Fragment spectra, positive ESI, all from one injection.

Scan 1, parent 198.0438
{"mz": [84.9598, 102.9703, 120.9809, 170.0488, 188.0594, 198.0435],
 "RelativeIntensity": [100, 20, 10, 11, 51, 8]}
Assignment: Likely calcium adduct ion: CaC7H12NO3+. (p = 0.80). RT 2.6 min.

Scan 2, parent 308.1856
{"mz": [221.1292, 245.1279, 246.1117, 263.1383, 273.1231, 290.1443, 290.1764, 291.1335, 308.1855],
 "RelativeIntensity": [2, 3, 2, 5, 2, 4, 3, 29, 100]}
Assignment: Tentative composition C17H26NO4+. This spectrum alone may not be enough to confirm it. RT 2.7 min.

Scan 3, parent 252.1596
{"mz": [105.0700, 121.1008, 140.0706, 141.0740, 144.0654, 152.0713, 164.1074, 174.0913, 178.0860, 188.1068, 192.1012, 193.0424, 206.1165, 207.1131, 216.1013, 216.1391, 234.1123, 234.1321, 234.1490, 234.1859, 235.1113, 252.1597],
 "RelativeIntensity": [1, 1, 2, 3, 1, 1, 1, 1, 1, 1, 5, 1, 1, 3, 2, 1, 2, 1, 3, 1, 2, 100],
 "label": ["C8H9+ (loss of C6H13NO3)", "C9H13+ (loss of C5H9NO3)", "C7H10NO2+ (loss of C7H12O)", "", "C6H10NO3+ (loss of C8H12)", "C8H10NO2+ (loss of C6H12O)", "C10H14NO+ (loss of C4H8O2)", "C11H12NO+ (loss of C3H10O2)", "C10H12NO2+ (loss of C4H10O)", "C12H14NO+ (loss of C2H8O2)", "C11H14NO2+ (loss of C3H8O)", "", "C12H16NO2+ (loss of C2H6O)", "", "", "C14H18NO+ (loss of 2 H2O)", "", "", "C14H20NO2+ (loss of H2O)", "", "", "C14H22NO3+ precursor"]}
Assignment: Tentative composition C14H22NO3+. (p = 0.88). RT 2.8 min.

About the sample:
Source given for the study: environmental samples
Instrument: Q Exactive
Method: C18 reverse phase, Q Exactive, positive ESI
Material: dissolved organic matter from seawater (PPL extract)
Extract: solid phase extraction (PPL), methanol
Title: Lab ETNP 2017 and 2018
Accession: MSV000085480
